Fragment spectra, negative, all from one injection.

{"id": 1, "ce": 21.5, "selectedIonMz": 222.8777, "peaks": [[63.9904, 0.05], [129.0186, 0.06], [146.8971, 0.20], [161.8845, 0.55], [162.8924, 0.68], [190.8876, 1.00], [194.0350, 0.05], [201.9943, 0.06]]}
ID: Reads as inorganic or metal-containing ion. Estimated probability 0.80. tR 1416 s.

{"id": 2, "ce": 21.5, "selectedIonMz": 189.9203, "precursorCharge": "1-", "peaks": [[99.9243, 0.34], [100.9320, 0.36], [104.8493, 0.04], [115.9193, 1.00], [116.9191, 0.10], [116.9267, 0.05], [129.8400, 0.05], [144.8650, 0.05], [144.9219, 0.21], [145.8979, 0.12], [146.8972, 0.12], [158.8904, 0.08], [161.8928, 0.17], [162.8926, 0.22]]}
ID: Reads as inorganic or metal-containing ion. Estimated probability 0.80. tR 1416 s.

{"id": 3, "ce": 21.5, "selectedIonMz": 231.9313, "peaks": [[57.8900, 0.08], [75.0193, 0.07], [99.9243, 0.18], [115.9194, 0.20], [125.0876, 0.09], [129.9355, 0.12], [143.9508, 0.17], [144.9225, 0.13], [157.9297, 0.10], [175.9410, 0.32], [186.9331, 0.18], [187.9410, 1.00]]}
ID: Reads as inorganic or metal-containing ion. Estimated probability 0.80. tR 1417 s.

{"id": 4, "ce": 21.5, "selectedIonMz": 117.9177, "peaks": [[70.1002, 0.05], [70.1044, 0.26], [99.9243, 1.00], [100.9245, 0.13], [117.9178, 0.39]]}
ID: Reads as inorganic or metal-containing ion. A better scan would help confirm this. Estimated probability 0.78. The spectrum may be mixed. tR 1417 s.

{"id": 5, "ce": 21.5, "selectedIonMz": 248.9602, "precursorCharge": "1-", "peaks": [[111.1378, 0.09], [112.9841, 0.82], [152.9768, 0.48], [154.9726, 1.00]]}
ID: Reads as inorganic or metal-containing ion. Estimated probability 0.80. tR 1417 s.

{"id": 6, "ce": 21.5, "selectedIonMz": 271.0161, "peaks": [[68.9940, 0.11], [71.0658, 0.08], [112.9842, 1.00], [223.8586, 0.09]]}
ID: Reads as inorganic or metal-containing ion. Estimated probability 0.65. tR 1417 s.

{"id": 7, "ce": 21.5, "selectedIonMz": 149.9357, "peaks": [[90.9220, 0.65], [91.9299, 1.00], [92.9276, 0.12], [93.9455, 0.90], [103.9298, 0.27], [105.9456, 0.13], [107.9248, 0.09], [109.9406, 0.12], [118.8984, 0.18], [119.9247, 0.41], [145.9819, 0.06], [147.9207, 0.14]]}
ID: Reads as inorganic or metal-containing ion. Estimated probability 0.80. tR 1417 s.

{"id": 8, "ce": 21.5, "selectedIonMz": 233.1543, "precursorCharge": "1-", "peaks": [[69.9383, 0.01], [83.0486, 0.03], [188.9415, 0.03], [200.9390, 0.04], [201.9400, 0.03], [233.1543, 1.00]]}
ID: Reads as inorganic or metal-containing ion. A better scan would help confirm this. Estimated probability 0.78. tR 1417 s.

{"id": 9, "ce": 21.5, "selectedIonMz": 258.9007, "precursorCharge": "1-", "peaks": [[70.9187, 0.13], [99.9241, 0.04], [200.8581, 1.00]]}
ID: Reads as inorganic or metal-containing ion. A better scan would help confirm this. Estimated probability 0.78. tR 1418 s.

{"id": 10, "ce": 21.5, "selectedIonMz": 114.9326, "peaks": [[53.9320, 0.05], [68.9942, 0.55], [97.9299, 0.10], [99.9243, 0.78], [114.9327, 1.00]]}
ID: Reads as inorganic or metal-containing ion. A better scan would help confirm this. Estimated probability 0.78. The spectrum may be mixed. tR 1418 s.

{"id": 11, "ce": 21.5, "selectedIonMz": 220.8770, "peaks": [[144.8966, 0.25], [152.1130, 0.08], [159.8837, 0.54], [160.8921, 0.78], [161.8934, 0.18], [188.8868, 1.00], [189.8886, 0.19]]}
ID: Reads as inorganic or metal-containing ion. Estimated probability 0.80. tR 1418 s.

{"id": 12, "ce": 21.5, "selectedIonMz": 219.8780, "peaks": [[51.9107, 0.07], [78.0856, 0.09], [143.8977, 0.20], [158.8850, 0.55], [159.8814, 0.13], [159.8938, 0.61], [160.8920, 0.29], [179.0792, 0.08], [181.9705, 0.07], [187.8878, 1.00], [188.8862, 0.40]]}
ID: Reads as inorganic or metal-containing ion. Estimated probability 0.80. tR 1418 s.

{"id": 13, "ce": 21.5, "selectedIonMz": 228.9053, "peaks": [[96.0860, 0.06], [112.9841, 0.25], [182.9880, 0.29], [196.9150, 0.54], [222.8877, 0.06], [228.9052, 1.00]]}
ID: Reads as inorganic or metal-containing ion. Estimated probability 0.80. tR 1418 s.

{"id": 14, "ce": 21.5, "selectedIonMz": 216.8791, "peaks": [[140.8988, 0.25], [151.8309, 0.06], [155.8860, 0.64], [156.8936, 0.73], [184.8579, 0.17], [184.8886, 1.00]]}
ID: Reads as inorganic or metal-containing ion. Estimated probability 0.80. tR 1419 s.

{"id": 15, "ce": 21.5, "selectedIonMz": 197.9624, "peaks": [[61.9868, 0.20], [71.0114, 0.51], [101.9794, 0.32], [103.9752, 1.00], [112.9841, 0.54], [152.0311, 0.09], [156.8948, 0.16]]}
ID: Reads as inorganic or metal-containing ion. Estimated probability 0.80. tR 1419 s.

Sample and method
Organism or sample type: Solanum lycopersicum
Mass spectrometer: Thermo Q Exactive Plus Orbitrap
Study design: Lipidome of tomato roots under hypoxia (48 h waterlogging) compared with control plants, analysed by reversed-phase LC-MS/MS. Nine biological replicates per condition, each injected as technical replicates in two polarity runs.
Run details: treatment: control (no waterlogging); strain: Moneymaker; method: C30 reversed phase, negative mode; material: roots; extract: isopropanol/chloroform/methanol lipid extraction
Data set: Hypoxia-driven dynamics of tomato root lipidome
